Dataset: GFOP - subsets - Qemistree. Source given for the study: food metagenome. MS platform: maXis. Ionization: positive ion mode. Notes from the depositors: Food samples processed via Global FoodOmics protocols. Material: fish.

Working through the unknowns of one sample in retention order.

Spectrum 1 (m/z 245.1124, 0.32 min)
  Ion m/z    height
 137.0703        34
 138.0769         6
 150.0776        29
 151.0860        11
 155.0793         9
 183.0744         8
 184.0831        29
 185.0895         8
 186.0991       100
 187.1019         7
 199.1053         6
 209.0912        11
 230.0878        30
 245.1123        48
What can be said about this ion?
Main product ions: 209.0912 C10H13N2O3+, 137.0703 C7H9N2O+. [M+H]+ of C10H16N2O5, probably Palythine, COC1=C(NCC(=O)O)CC(O)(CO)CC1=N.
Structure candidates for C10H16N2O5 [M+H]+, most likely first: Palythine, COC1=C(NCC(=O)O)CC(O)(CO)CC1=N, p=0.81; not listed, p=0.19

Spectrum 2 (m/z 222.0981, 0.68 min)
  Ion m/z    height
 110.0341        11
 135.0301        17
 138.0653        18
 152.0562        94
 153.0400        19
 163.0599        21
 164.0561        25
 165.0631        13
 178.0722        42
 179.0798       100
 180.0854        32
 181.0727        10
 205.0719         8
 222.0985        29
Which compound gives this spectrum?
Fragments: 178.0722 C7H8N5O+, 164.0561 C6H6N5O+, 163.0599 C7H7N4O+, 152.0562 C5H6N5O+. Tentatively 6-Acetylhomopterin, CC(=O)C1=Nc2c(nc(N)[nH]c2=O)NCC1 (C9H11N5O2, [M+H]+).
Structure candidates for C9H11N5O2 [M+H]+, most likely first: 6-Acetylhomopterin, CC(=O)C1=Nc2c(nc(N)[nH]c2=O)NCC1, p=0.68; not listed, p=0.32

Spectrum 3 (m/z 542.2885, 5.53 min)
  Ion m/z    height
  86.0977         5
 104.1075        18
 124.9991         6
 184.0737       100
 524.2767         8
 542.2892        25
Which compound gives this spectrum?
Formula candidates: C27H45NO8P+ (score 0.72, explains 90%); C32H41NNaO5+ (score 0.19, explains 90%). Top candidate: [M+H]+ of C27H44NO8P. Assuming C27H45NO8P+: fragments: 524.2767 C27H43NO7P+, 124.9991 C2H6O4P+, 104.1075 C5H14NO+.

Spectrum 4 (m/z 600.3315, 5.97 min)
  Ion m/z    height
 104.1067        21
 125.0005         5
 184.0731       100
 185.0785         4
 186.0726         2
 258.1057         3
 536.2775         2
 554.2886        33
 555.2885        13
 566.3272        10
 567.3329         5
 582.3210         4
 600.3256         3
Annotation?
Likely the lipid PC 22:5;O (C30H50NO9P, [M+H]+).

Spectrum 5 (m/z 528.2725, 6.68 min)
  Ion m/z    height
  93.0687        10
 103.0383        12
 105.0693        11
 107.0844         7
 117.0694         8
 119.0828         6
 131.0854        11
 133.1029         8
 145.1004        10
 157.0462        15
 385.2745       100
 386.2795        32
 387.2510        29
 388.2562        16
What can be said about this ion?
Precursor loses C2H8NO4P to 387.2510. Small ions: 145.1004 C11H13+, 131.0854 C10H11+, 117.0694 C9H9+, 105.0693 C8H9+, 103.0383 C4H7O3+.

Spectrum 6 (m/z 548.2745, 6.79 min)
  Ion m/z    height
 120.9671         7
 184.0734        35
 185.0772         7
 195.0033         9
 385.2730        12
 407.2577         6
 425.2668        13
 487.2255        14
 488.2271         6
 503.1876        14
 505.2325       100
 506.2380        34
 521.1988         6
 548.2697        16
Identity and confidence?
Tentative composition C27H44NNaO7P+. Class: Glycerophospholipids.

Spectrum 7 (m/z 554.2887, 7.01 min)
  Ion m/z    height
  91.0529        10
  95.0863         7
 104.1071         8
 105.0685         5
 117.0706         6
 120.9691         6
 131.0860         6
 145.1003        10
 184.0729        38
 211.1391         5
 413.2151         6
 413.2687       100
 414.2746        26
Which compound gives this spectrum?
Precursor loses C2H8NO4P to 413.2687. Small ions: 145.1003 C11H13+, 131.0860 C10H11+, 117.0706 C9H9+, 104.1071 C5H14NO+, 95.0863 C7H11+.

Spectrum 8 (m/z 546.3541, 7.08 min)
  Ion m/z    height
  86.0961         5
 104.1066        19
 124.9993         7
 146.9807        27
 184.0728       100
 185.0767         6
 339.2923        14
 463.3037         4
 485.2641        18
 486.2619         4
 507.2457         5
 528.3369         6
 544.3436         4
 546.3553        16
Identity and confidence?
Tentative composition C26H54NNaO7P+. This spectrum alone may not be enough to confirm it.

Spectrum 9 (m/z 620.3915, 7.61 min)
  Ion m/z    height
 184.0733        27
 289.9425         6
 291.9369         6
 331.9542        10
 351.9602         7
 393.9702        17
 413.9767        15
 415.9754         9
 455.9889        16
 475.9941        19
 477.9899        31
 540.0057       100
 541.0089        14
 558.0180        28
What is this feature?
Tentative composition C31H59NO9P+. This scan alone may not settle the call. Much of the strong signal is not assigned to this ion.

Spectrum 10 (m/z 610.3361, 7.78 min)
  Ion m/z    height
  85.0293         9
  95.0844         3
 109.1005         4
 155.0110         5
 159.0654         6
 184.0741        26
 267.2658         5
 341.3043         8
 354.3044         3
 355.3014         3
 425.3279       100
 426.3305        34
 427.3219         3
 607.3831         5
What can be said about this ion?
A weak lead: PS 22:1;O, C28H52NO11P, [M+H]+.

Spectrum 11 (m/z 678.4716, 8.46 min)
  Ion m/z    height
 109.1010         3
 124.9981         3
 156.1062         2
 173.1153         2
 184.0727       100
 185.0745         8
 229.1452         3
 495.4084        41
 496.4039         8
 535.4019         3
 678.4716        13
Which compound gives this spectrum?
Likely formula C35H68NO9P ([M+H]+, ion C35H69NO9P+). Class: Glycerophospholipids.

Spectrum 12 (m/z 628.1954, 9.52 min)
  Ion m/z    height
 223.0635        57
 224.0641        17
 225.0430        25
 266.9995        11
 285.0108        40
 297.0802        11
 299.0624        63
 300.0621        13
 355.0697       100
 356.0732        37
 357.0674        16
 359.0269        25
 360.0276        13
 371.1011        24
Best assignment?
Reads as siloxane background ion.

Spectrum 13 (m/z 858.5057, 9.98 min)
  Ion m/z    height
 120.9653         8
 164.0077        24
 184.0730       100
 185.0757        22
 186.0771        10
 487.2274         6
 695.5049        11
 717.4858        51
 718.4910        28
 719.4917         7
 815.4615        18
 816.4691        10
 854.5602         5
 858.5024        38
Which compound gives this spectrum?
Tentative composition C49H74NNaO8P+. This ion alone may not settle the call.

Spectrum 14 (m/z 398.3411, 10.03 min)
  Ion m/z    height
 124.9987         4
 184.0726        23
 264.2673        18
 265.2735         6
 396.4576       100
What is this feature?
Tentative composition C27H44NO+. This scan alone may not settle the call. Much of the strong signal is not assigned to this ion.

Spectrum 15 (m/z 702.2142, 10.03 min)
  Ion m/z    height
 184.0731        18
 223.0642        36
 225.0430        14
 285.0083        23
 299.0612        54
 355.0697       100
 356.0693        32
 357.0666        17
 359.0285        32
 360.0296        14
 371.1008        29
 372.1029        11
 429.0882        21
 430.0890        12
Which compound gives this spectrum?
Reads as siloxane background ion.

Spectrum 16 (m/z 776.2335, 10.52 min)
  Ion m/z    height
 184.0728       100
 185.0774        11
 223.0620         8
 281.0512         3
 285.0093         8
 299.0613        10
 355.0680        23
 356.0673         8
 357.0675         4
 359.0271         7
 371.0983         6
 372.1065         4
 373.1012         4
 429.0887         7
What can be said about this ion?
Reads as siloxane background ion.

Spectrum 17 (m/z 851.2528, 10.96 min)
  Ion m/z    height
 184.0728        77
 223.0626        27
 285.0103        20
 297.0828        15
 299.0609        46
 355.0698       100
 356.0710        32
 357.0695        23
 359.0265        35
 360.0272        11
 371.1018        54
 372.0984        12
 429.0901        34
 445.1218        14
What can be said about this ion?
Reads as siloxane background ion.

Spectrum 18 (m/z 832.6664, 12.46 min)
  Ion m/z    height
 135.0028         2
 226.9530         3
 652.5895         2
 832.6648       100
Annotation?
The ion is C48H91NNaO8+. This ion alone may not settle the call.

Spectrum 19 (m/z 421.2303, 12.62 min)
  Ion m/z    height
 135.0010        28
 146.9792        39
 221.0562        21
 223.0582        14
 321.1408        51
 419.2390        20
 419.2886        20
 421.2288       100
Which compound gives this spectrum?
Tentatively Tri(butoxyethyl)phosphate, CCCCOCCOP(=O)(OCCOCCCC)OCCOCCCC (C18H39O7P, [M+Na]+).

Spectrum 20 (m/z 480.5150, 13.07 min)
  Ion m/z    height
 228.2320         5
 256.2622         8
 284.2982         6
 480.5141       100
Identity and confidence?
Likely formula C32H65NO ([M+H]+, ion C32H66NO+).
Structure candidates for C32H65NO [M+H]+, most likely first: N-octadecyltetradecanamide, CCCCCCCCCCCCCCCCCCNC(=O)CCCCCCCCCCCCC, p=0.28; N-hexadecylhexadecanamide, CCCCCCCCCCCCCCCCNC(=O)CCCCCCCCCCCCCCC, p=0.24; N-tetradecyloctadecanamide, CCCCCCCCCCCCCCCCCC(=O)NCCCCCCCCCCCCCC, p=0.07; not listed, p=0.41

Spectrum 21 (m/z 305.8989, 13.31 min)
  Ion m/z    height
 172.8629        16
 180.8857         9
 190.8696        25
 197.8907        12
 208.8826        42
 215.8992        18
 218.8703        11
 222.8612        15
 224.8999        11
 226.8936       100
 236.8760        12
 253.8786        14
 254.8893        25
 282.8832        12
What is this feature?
Reads as inorganic or metal-containing ion.
